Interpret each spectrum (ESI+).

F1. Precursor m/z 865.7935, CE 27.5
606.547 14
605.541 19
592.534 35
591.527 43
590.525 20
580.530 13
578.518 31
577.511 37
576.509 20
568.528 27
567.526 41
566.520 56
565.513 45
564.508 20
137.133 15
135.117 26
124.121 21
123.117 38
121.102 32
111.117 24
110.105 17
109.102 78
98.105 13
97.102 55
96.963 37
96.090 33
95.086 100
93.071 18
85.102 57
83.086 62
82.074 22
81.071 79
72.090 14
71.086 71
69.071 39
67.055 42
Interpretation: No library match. No confident formula. By mass alone: 137.133 C10H17+, 111.117 C8H15+, 109.102 C8H13+, 97.102 C7H13+, 95.086 C7H11+, 93.071 C7H9+, 85.102 C6H13+, 83.086 C6H11+, 81.071 C6H9+, 71.086 C5H11+, 69.071 C5H9+, 67.055 C5H7+. Elutes at 21.5 min.

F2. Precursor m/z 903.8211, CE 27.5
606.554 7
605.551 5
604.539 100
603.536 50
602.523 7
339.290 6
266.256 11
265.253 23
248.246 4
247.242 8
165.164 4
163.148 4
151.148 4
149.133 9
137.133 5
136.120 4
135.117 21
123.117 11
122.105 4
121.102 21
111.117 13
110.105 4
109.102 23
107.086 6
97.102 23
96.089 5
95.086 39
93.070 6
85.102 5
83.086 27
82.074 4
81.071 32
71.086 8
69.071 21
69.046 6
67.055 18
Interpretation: The ion is C57H108NO6+. The selected precursor is its M+1 isotope peak. Estimated probability 0.98. Elutes at 23.1 min.

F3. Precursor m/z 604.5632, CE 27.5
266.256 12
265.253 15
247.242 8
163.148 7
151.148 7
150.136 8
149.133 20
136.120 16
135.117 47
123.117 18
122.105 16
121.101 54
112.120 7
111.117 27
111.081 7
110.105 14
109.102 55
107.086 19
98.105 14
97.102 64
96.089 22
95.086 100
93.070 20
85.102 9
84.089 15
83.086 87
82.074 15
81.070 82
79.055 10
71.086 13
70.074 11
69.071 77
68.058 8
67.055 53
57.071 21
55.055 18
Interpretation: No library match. No confident formula. By mass alone: 111.117 C8H15+, 111.081 C7H11O+, 109.102 C8H13+, 107.086 C8H11+, 97.102 C7H13+, 95.086 C7H11+, 93.070 C7H9+, 85.102 C6H13+, 83.086 C6H11+, 81.070 C6H9+, 79.055 C6H7+, 71.086 C5H11+, 69.071 C5H9+, 67.055 C5H7+, 57.071 C4H9+, 55.055 C4H7+. The spectrum may be mixed. Elutes at 21.4 min.

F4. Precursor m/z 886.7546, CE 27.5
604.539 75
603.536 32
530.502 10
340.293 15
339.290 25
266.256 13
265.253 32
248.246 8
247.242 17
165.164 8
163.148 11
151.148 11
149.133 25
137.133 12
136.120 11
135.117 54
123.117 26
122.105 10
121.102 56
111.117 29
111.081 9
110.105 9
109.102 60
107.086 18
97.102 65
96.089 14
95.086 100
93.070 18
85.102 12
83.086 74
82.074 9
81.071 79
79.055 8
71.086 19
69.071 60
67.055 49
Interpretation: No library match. No confident formula. By mass alone: 165.164 C12H21+, 151.148 C11H19+, 137.133 C10H17+, 111.117 C8H15+, 111.081 C7H11O+, 109.102 C8H13+, 107.086 C8H11+, 97.102 C7H13+, 95.086 C7H11+, 93.070 C7H9+, 85.102 C6H13+, 83.086 C6H11+, 81.071 C6H9+, 79.055 C6H7+, 71.086 C5H11+, 69.071 C5H9+, 67.055 C5H7+. The spectrum may be mixed. Elutes at 21.5 min.

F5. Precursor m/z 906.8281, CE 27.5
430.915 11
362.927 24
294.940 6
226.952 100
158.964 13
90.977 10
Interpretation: Likely salt cluster ion: C13H13O26Na14+. Estimated probability 0.90. Elutes at 32.6 min.

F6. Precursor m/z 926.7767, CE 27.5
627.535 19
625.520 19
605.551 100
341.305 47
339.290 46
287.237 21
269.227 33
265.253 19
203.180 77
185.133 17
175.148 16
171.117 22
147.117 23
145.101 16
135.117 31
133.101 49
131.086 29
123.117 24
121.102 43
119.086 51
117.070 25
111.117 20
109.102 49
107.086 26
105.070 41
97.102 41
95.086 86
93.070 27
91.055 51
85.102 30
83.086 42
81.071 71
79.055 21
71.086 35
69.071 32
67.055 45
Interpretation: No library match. No confident formula. By mass alone: 147.117 C11H15+, 145.101 C11H13+, 133.101 C10H13+, 131.086 C10H11+, 119.086 C9H11+, 117.070 C9H9+, 111.117 C8H15+, 109.102 C8H13+, 107.086 C8H11+, 105.070 C8H9+, 97.102 C7H13+, 95.086 C7H11+, 93.070 C7H9+, 91.055 C7H7+, 85.102 C6H13+, 83.086 C6H11+, 81.071 C6H9+, 79.055 C6H7+, 71.086 C5H11+, 69.071 C5H9+, 67.055 C5H7+. The spectrum may be mixed. Elutes at 21.4 min.

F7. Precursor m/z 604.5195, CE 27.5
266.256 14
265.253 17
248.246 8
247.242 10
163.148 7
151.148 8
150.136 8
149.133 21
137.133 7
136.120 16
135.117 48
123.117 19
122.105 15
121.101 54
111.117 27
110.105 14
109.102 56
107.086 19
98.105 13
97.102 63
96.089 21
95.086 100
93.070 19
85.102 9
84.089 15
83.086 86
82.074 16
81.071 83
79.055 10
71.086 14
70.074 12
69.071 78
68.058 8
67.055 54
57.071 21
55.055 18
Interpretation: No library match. No confident formula. By mass alone: 137.133 C10H17+, 111.117 C8H15+, 109.102 C8H13+, 107.086 C8H11+, 97.102 C7H13+, 95.086 C7H11+, 93.070 C7H9+, 85.102 C6H13+, 83.086 C6H11+, 81.071 C6H9+, 79.055 C6H7+, 71.086 C5H11+, 69.071 C5H9+, 67.055 C5H7+, 57.071 C4H9+, 55.055 C4H7+. The spectrum may be mixed. Elutes at 21.5 min.

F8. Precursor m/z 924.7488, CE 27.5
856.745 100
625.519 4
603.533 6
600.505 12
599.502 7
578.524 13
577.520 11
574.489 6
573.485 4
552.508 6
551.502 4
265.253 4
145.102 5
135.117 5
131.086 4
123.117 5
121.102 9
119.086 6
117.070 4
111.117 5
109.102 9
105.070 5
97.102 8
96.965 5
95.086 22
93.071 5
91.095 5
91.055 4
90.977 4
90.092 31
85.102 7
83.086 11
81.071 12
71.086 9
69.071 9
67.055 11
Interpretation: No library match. No confident formula. By mass alone: 119.086 C9H11+, 109.102 C8H13+, 97.102 C7H13+, 95.086 C7H11+, 90.092 C4H12NO+, 85.102 C6H13+, 83.086 C6H11+, 81.071 C6H9+, 71.086 C5H11+, 69.071 C5H9+, 67.055 C5H7+. Elutes at 21.8 min.

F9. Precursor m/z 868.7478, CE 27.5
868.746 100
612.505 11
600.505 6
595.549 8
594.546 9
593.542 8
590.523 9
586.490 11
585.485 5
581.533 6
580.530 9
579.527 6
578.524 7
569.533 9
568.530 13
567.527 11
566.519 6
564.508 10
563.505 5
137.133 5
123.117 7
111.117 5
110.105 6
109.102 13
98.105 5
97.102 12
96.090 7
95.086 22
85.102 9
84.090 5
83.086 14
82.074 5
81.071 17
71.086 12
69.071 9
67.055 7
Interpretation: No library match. No confident formula. By mass alone: 137.133 C10H17+, 111.117 C8H15+, 109.102 C8H13+, 97.102 C7H13+, 95.086 C7H11+, 85.102 C6H13+, 83.086 C6H11+, 81.071 C6H9+, 71.086 C5H11+, 69.071 C5H9+, 67.055 C5H7+. Elutes at 22.1 min.

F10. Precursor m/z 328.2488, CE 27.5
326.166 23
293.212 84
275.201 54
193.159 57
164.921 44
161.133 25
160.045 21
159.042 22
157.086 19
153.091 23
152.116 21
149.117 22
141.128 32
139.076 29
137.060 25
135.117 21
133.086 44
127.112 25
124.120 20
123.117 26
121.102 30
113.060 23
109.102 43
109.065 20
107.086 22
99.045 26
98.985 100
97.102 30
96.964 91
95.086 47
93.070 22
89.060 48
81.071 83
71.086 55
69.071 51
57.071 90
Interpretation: Best ion formula, uncertain: C18H34NO4+. Estimated probability 0.73. Elutes at 33.9 min.
Peak formulas, by exact mass: m/z 57.071 C4H9+ | m/z 69.071 C5H9+ | m/z 71.086 C5H11+ | m/z 81.071 C6H9+ | m/z 93.070 C7H9+ | m/z 95.086 C7H11+ | m/z 97.102 C7H13+ | m/z 99.045 C5H7O2+ | m/z 107.086 C8H11+ | m/z 109.065 C7H9O+ | m/z 109.102 C8H13+ | m/z 113.060 C6H9O2+ | m/z 127.112 C8H15O+ | m/z 137.060 C8H9O2+ | m/z 139.076 C8H11O2+ | m/z 141.128 C9H17O+ | m/z 153.091 C9H13O2+ | m/z 157.086 C8H13O3+ | m/z 161.133 C12H17+ | m/z 193.159 C13H21O+ | m/z 275.201 C18H27O2+ | m/z 293.212 C18H29O3+
Structure candidates for C18H33NO4 [M+H]+, most likely first: 22% 10-nitrooleic acid, CCCCCCCCC(=CCCCCCCCC(=O)O)[N+](=O)[O-] | 8% 9-nitrooctadecenoic acid, CCCCCCCCC=C(CCCCCCCC(=O)O)[N+](=O)[O-] | 70% other

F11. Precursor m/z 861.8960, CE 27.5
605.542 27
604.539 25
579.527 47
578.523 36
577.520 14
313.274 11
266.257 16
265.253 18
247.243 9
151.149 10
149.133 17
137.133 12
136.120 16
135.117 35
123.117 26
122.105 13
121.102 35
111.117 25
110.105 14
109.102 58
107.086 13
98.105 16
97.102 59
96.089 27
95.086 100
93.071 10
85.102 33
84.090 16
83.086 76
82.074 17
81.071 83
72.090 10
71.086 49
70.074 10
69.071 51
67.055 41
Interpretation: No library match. No confident formula. By mass alone: 151.149 C11H19+, 137.133 C10H17+, 111.117 C8H15+, 109.102 C8H13+, 107.086 C8H11+, 97.102 C7H13+, 95.086 C7H11+, 93.071 C7H9+, 85.102 C6H13+, 83.086 C6H11+, 81.071 C6H9+, 71.086 C5H11+, 69.071 C5H9+, 67.055 C5H7+. The spectrum may be mixed. Elutes at 21.6 min.

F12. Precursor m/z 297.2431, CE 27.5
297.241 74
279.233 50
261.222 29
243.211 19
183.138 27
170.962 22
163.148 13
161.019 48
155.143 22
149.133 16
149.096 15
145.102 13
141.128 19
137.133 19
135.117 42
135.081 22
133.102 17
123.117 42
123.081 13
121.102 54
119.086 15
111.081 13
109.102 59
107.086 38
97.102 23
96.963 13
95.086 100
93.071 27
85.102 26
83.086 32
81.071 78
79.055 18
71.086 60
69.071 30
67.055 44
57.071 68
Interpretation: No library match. No confident formula. Losses from the precursor: H2O to 279.233, 2 H2O to 261.222, 3 H2O to 243.211. By mass alone: 163.148 C12H19+, 155.143 C10H19O+, 141.128 C9H17O+, 137.133 C10H17+, 123.081 C8H11O+, 111.081 C7H11O+, 109.102 C8H13+, 107.086 C8H11+, 97.102 C7H13+, 95.086 C7H11+, 93.071 C7H9+, 85.102 C6H13+, 83.086 C6H11+, 81.071 C6H9+, 79.055 C6H7+, 71.086 C5H11+, 69.071 C5H9+, 67.055 C5H7+. Elutes at 32.0 min.

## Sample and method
Organism: Homo sapiens
Acquired on: Thermo Q Exactive Orbitrap
Sample: extract: hexane phase (neutral lipids); clinical group: healthy; material: adipose tissue; chromatography: Reversed phase; Thermo Accucore C18 (150 x 2.1mm,2.6um); extraction phase: HEX; sample source: Gluteal WAT
Dataset: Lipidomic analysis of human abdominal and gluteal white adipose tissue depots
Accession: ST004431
